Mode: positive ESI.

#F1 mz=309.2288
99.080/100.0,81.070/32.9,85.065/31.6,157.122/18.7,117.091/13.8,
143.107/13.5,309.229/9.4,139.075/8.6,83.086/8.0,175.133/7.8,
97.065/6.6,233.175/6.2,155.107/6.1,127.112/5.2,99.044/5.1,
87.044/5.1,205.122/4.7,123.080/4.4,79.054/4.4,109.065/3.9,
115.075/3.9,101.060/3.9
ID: Low-mass fragments fit 117.091 C6H13O2+, 99.080 C6H11O+, 99.044 C5H7O2+, 97.065 C6H9O+, 87.044 C4H7O2+, 85.065 C5H9O+, 83.086 C6H11+, 81.070 C6H9+. Ranked ion formulas (unconfirmed): C16H29N4O2+ 0.33. It comes off at 3.4 min.

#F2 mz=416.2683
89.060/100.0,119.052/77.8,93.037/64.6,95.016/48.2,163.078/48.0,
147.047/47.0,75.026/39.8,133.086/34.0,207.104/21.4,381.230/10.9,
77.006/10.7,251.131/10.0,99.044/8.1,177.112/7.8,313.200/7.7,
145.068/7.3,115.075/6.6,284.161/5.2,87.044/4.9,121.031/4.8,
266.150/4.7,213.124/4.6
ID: Low-mass fragments fit 133.086 C6H13O3+, 115.075 C6H11O2+, 99.044 C5H7O2+, 89.060 C4H9O2+. Commonly read as 133.086 (polyethylene glycol unit), 89.060 (polyethylene glycol unit), though other structures fit. It comes off at 3.4 min.

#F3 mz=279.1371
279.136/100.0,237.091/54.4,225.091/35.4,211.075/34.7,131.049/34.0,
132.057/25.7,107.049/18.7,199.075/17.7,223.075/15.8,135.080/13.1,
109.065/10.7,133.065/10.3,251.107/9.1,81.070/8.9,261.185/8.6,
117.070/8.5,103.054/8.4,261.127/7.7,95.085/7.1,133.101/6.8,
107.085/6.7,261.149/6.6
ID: Ion C19H19O2+, likely [M+H]+ of C19H18O2; structure open. It comes off at 3.3 min.
Peak formulas, by exact mass: 279.136 = C19H19O2+ (precursor) | 261.127 = C19H17O+ | 251.107 = C17H15O2+ | 237.091 = C16H13O2+ | 225.091 = C15H13O2+ | 223.075 = C15H11O2+ | 211.075 = C14H11O2+ | 199.075 = C13H11O2+ | 135.080 = C9H11O+ | 133.101 = C10H13+ | 133.065 = C9H9O+ | 132.057 = C9H8O+• | 131.049 = C9H7O+ | 117.070 = C9H9+ | 109.065 = C7H9O+ | 107.085 = C8H11+ | 107.049 = C7H7O+ | 103.054 = C8H7+ | 95.085 = C7H11+ | 81.070 = C6H9+
Structure candidates, most likely first: Oc1ccc2cc1Oc1ccc(cc1)CCC=CC=CC2 as [M+H]+: 0.26 | Oc1ccc2cc1Oc1ccc(cc1)CCC=CC(O)CC2 as [M+H-H2O]+: 0.04 | other: 0.70

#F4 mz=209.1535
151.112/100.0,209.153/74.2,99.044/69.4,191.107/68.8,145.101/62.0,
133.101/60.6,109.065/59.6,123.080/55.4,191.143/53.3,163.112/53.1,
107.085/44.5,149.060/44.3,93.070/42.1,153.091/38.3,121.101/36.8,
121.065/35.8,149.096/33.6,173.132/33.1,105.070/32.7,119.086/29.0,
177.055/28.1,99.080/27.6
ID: Ion C13H21O2+, likely [M+H]+ of C13H20O2; structure open. It comes off at 3.4 min.
Peak formulas, by exact mass: 209.153 = C13H21O2+ (precursor) | 191.143 = C13H19O+ | 173.132 = C13H17+ | 163.112 = C11H15O+ | 153.091 = C9H13O2+ | 151.112 = C10H15O+ | 149.096 = C10H13O+ | 145.101 = C11H13+ | 133.101 = C10H13+ | 123.080 = C8H11O+ | 121.101 = C9H13+ | 121.065 = C8H9O+ | 119.086 = C9H11+ | 109.065 = C7H9O+ | 107.085 = C8H11+ | 105.070 = C8H9+ | 99.080 = C6H11O+ | 99.044 = C5H7O2+ | 93.070 = C7H9+

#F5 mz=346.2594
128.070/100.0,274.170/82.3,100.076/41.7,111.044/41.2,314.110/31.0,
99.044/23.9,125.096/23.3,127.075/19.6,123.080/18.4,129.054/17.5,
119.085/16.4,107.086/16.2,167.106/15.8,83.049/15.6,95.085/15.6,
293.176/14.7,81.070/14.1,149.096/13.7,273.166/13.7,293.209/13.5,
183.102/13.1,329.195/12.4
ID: Tentative composition C18H36NO5+. A better scan would help confirm this. It comes off at 3.3 min.
Peak formulas, by exact mass: 183.102 = C10H15O3+ | 167.106 = C10H15O2+ | 149.096 = C10H13O+ | 129.054 = C6H9O3+ | 127.075 = C7H11O2+ | 125.096 = C8H13O+ | 123.080 = C8H11O+ | 119.085 = C9H11+ | 111.044 = C6H7O2+ | 107.086 = C8H11+ | 99.044 = C5H7O2+ | 95.085 = C7H11+ | 83.049 = C5H7O+ | 81.070 = C6H9+

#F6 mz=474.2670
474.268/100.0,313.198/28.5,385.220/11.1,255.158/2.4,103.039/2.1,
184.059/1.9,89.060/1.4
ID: Tentative composition C21H41NNaO9+. Another ion of the same compound would help confirm this. It comes off at 3.5 min.
Peak formulas, by exact mass: 474.268 = C21H41NNaO9+ (precursor) | 385.220 = C18H34NaO7+ | 313.198 = C15H30NaO5+ | 255.158 = C12H24NaO4+ | 184.059 = C6H11NNaO4+ | 103.039 = C4H7O3+ | 89.060 = C4H9O2+

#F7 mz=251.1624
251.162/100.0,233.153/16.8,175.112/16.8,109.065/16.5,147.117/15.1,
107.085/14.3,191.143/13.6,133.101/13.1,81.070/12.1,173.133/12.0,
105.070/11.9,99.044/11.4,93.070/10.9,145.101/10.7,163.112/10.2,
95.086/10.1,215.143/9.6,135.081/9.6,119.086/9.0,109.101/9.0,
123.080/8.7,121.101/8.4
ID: Low-mass fragments fit 147.117 C11H15+, 145.101 C11H13+, 133.101 C10H13+, 123.080 C8H11O+, 121.101 C9H13+, 119.086 C9H11+, 109.101 C8H13+, 109.065 C7H9O+, 107.085 C8H11+, 105.070 C8H9+, 99.044 C5H7O2+, 95.086 C7H11+, 93.070 C7H9+, 81.070 C6H9+. It comes off at 3.4 min.

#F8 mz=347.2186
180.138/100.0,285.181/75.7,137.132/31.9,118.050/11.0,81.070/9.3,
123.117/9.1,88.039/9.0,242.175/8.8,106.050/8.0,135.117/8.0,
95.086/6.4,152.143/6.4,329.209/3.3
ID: Tentatively CC1(C)CC(NC(=O)OCCO)CC(C)(CNC(=O)OCCO)C1 (C16H30N2O6, [M+H]+). It comes off at 3.4 min.
Peak formulas, by exact mass: 285.181 = C14H25N2O4+ | 242.175 = C13H24NO3+ | 180.138 = C11H18NO+ | 152.143 = C10H18N+ | 137.132 = C10H17+ | 135.117 = C10H15+ | 123.117 = C9H15+ | 118.050 = C4H8NO3+ | 106.050 = C3H8NO3+ | 95.086 = C7H11+ | 88.039 = C3H6NO2+ | 81.070 = C6H9+
Structure candidates for C16H30N2O6 [M+H]+, most likely first: CC1(C)CC(NC(=O)OCCO)CC(C)(CNC(=O)OCCO)C1: 0.63 | other: 0.37

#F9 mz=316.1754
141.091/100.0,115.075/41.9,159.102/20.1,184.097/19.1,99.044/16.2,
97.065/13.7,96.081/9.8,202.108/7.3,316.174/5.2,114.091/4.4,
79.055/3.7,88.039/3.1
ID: Ion C15H26NO6+, likely [M+NH4]+ of C15H22O6; structure open. A better scan would help confirm this. It comes off at 3.3 min.
Peak formulas, by exact mass: 316.174 = C15H26NO6+ (precursor) | 202.108 = C9H16NO4+ | 184.097 = C9H14NO3+ | 159.102 = C8H15O3+ | 141.091 = C8H13O2+ | 115.075 = C6H11O2+ | 99.044 = C5H7O2+ | 97.065 = C6H9O+

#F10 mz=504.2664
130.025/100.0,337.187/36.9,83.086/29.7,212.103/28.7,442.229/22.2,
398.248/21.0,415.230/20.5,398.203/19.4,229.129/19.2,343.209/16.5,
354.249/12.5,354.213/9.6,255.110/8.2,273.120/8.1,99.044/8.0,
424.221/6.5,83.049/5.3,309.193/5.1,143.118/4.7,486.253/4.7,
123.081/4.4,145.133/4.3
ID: Low-mass fragments fit 99.044 C5H7O2+, 83.086 C6H11+, 83.049 C5H7O+. It comes off at 3.4 min.

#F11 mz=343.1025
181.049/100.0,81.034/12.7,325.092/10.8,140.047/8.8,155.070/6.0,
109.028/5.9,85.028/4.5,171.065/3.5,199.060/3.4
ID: Tentatively COc1cc(C(=O)OCC2OC(O)C(O)C(O)C2O)cc(OC)c1O or a related isomer (C15H20O10, [M+H-H2O]+). Class: Tannins. It comes off at 3.3 min.
Peak formulas, by exact mass: 325.092 = C15H17O8+ | 181.049 = C9H9O4+ | 155.070 = C8H11O3+ | 109.028 = C6H5O2+ | 85.028 = C4H5O2+ | 81.034 = C5H5O+
Structure candidates for C15H20O10 [M+H-H2O]+, most likely first: COc1cc(C(=O)OCC2OC(O)C(O)C(O)C2O)cc(OC)c1O: 0.59 | Benzoic acid + 1O, 2MeO, O-Hex, COc1cc(C(=O)OC2OC(CO)C(O)C(O)C2O)cc(OC)c1O: 0.05 | other: 0.36

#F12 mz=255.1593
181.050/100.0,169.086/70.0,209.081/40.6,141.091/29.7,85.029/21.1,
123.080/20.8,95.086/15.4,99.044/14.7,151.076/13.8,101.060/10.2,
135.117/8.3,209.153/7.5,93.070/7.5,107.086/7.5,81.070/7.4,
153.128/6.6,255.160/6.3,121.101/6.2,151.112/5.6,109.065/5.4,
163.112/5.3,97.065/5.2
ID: Ion C14H23O4+, likely [M+H]+ of C14H22O4; structure open. It comes off at 3.5 min.
Peak formulas, by exact mass: 255.160 = C14H23O4+ (precursor) | 209.153 = C13H21O2+ | 169.086 = C9H13O3+ | 163.112 = C11H15O+ | 153.128 = C10H17O+ | 151.112 = C10H15O+ | 151.076 = C9H11O2+ | 141.091 = C8H13O2+ | 135.117 = C10H15+ | 123.080 = C8H11O+ | 121.101 = C9H13+ | 109.065 = C7H9O+ | 107.086 = C8H11+ | 101.060 = C5H9O2+ | 99.044 = C5H7O2+ | 97.065 = C6H9O+ | 95.086 = C7H11+ | 93.070 = C7H9+ | 85.029 = C4H5O2+ | 81.070 = C6H9+

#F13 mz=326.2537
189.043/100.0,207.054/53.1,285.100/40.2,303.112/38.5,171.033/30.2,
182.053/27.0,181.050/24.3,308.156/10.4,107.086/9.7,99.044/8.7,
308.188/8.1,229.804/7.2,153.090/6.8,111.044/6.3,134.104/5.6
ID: Tentative composition C15H36NO6+. Another ion of the same compound would help confirm this. Much of the strong signal is not assigned to this ion. It comes off at 3.3 min.

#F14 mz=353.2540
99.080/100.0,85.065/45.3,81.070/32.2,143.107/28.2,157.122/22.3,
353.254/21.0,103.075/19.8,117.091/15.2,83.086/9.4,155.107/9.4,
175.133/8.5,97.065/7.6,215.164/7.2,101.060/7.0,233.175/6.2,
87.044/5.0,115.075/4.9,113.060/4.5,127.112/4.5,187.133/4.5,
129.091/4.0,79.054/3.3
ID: Ion C17H37O7+, likely [M+H]+ of C17H36O7; structure open. A better scan would help confirm this. It comes off at 3.5 min.
Peak formulas, by exact mass: 353.254 = C17H37O7+ (precursor) | 233.175 = C12H25O4+ | 187.133 = C10H19O3+ | 175.133 = C9H19O3+ | 157.122 = C9H17O2+ | 155.107 = C9H15O2+ | 143.107 = C8H15O2+ | 129.091 = C7H13O2+ | 127.112 = C8H15O+ | 117.091 = C6H13O2+ | 115.075 = C6H11O2+ | 113.060 = C6H9O2+ | 103.075 = C5H11O2+ | 101.060 = C5H9O2+ | 99.080 = C6H11O+ | 97.065 = C6H9O+ | 87.044 = C4H7O2+ | 85.065 = C5H9O+ | 83.086 = C6H11+ | 81.070 = C6H9+
Structure candidates for C17H36O7 [M+H]+, most likely first: CC(O)COC(C)COC(C)COC(C)COC(C)COCCO (in silico): 0.05 | CC(CO)OCC(C)OCC(C)OCC(C)OCC(C)OCCO (in silico): 0.05 | other: 0.90

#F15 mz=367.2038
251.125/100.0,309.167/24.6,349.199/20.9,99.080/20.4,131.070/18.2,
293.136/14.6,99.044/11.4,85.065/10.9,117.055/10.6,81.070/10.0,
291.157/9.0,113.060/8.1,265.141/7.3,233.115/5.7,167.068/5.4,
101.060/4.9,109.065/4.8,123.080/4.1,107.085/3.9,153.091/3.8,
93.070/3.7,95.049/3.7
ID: Low-mass fragments fit 131.070 C6H11O3+, 117.055 C5H9O3+, 113.060 C6H9O2+, 99.080 C6H11O+, 99.044 C5H7O2+, 85.065 C5H9O+, 81.070 C6H9+. It comes off at 3.4 min.

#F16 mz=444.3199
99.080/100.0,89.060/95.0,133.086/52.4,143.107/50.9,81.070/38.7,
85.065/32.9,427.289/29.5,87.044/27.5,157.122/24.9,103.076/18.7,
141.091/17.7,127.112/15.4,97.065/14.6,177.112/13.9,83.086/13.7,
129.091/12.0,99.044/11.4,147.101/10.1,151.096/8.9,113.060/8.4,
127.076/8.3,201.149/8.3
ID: Low-mass fragments fit 157.122 C9H17O2+, 143.107 C8H15O2+, 141.091 C8H13O2+, 133.086 C6H13O3+, 129.091 C7H13O2+, 127.112 C8H15O+, 127.076 C7H11O2+, 113.060 C6H9O2+, 103.076 C5H11O2+, 99.080 C6H11O+, 99.044 C5H7O2+, 97.065 C6H9O+, 89.060 C4H9O2+, 87.044 C4H7O2+, 85.065 C5H9O+, 83.086 C6H11+, 81.070 C6H9+. Commonly read as 133.086 (polyethylene glycol unit), 89.060 (polyethylene glycol unit), though other structures fit. It comes off at 3.4 min.

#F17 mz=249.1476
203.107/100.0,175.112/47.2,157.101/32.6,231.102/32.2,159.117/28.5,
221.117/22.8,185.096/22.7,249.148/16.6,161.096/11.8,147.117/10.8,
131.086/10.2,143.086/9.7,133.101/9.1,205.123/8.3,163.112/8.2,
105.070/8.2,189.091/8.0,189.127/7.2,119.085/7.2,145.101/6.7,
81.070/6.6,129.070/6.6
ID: Tentative composition C15H21O3+. It comes off at 3.5 min.
Peak formulas, by exact mass: 249.148 = C15H21O3+ (precursor) | 221.117 = C13H17O3+ | 205.123 = C13H17O2+ | 203.107 = C13H15O2+ | 189.127 = C13H17O+ | 189.091 = C12H13O2+ | 185.096 = C13H13O+ | 175.112 = C12H15O+ | 163.112 = C11H15O+ | 161.096 = C11H13O+ | 159.117 = C12H15+ | 157.101 = C12H13+ | 147.117 = C11H15+ | 145.101 = C11H13+ | 143.086 = C11H11+ | 133.101 = C10H13+ | 131.086 = C10H11+ | 129.070 = C10H9+ | 119.085 = C9H11+ | 105.070 = C8H9+ | 81.070 = C6H9+

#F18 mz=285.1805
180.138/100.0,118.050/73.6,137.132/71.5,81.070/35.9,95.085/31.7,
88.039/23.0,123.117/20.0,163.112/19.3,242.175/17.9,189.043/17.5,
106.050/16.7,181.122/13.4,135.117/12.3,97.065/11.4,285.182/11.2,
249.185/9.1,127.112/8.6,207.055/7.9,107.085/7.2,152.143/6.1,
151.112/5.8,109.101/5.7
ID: Ion C14H25N2O4+, likely [M+H]+ of C14H24N2O4; structure open. It comes off at 3.3 min.
Peak formulas, by exact mass: 285.182 = C14H25N2O4+ (precursor) | 242.175 = C13H24NO3+ | 181.122 = C11H17O2+ | 180.138 = C11H18NO+ | 163.112 = C11H15O+ | 152.143 = C10H18N+ | 151.112 = C10H15O+ | 137.132 = C10H17+ | 135.117 = C10H15+ | 127.112 = C8H15O+ | 123.117 = C9H15+ | 118.050 = C4H8NO3+ | 109.101 = C8H13+ | 107.085 = C8H11+ | 106.050 = C3H8NO3+ | 97.065 = C6H9O+ | 95.085 = C7H11+ | 88.039 = C3H6NO2+ | 81.070 = C6H9+
Structure candidates for C14H24N2O4 [M+H]+, most likely first: CC1(C)CC(N=C=O)CC(C)(CNC(=O)OCCO)C1: 0.26 | other: 0.74

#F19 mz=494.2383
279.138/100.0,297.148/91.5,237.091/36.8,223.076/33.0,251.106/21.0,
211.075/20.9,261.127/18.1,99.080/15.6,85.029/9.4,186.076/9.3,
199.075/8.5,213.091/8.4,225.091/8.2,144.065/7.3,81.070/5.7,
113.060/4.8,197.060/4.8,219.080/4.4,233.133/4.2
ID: Ion formula C25H36NO9+; adduct and structure open. It comes off at 3.3 min.
Peak formulas, by exact mass: 297.148 = C19H21O3+ | 261.127 = C19H17O+ | 251.106 = C17H15O2+ | 237.091 = C16H13O2+ | 233.133 = C18H17+ | 225.091 = C15H13O2+ | 223.076 = C15H11O2+ | 219.080 = C16H11O+ | 213.091 = C14H13O2+ | 211.075 = C14H11O2+ | 199.075 = C13H11O2+ | 197.060 = C13H9O2+ | 186.076 = C8H12NO4+ | 113.060 = C6H9O2+ | 99.080 = C6H11O+ | 85.029 = C4H5O2+ | 81.070 = C6H9+

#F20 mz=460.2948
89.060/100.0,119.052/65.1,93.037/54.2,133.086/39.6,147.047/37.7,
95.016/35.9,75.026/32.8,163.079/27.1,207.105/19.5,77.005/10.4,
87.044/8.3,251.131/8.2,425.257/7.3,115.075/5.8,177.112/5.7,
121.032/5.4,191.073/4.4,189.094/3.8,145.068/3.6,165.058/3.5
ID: Low-mass fragments fit 133.086 C6H13O3+, 115.075 C6H11O2+, 89.060 C4H9O2+, 87.044 C4H7O2+. Commonly read as 133.086 (polyethylene glycol unit), 89.060 (polyethylene glycol unit), though other structures fit. It comes off at 3.5 min.

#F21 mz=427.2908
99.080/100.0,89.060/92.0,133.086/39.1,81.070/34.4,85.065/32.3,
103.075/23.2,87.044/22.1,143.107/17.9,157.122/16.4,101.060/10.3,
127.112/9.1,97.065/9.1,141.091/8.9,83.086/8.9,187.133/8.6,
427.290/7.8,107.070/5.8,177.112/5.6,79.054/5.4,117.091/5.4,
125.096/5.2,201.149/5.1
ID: Ion C20H43O9+, likely [M+H]+ of C20H42O9; structure open. Class: Organooxygen compounds. A better scan would help confirm this. It comes off at 3.4 min.
Peak formulas, by exact mass: 427.290 = C20H43O9+ (precursor) | 201.149 = C11H21O3+ | 187.133 = C10H19O3+ | 177.112 = C8H17O4+ | 157.122 = C9H17O2+ | 143.107 = C8H15O2+ | 141.091 = C8H13O2+ | 133.086 = C6H13O3+ | 127.112 = C8H15O+ | 125.096 = C8H13O+ | 117.091 = C6H13O2+ | 107.070 = C4H11O3+ | 103.075 = C5H11O2+ | 101.060 = C5H9O2+ | 99.080 = C6H11O+ | 97.065 = C6H9O+ | 89.060 = C4H9O2+ | 87.044 = C4H7O2+ | 85.065 = C5H9O+ | 83.086 = C6H11+ | 81.070 = C6H9+ | 79.054 = C6H7+

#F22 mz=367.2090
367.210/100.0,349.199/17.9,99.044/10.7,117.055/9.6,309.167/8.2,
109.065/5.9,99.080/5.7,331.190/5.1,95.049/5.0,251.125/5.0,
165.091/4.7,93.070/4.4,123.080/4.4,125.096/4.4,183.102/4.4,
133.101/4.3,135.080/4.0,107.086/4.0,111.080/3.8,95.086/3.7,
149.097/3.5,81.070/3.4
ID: Tentative composition C18H32NaO6+. It comes off at 3.5 min.
Peak formulas, by exact mass: 367.210 = C18H32NaO6+ (precursor) | 349.199 = C18H30NaO5+ | 309.167 = C15H26NaO5+ | 251.125 = C12H20NaO4+ | 183.102 = C10H15O3+ | 165.091 = C10H13O2+ | 149.097 = C10H13O+ | 135.080 = C9H11O+ | 133.101 = C10H13+ | 125.096 = C8H13O+ | 123.080 = C8H11O+ | 117.055 = C5H9O3+ | 111.080 = C7H11O+ | 109.065 = C7H9O+ | 107.086 = C8H11+ | 99.080 = C6H11O+ | 99.044 = C5H7O2+ | 95.086 = C7H11+ | 95.049 = C6H7O+ | 93.070 = C7H9+ | 81.070 = C6H9+

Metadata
Source given for the study: Homo sapiens
MS platform: Q Exactive
Study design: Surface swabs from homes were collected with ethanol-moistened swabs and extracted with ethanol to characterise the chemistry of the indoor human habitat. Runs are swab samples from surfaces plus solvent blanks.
Setting: house
Material: surface swab
Extract: ethanol
Title: Homechem LCMS data
MassIVE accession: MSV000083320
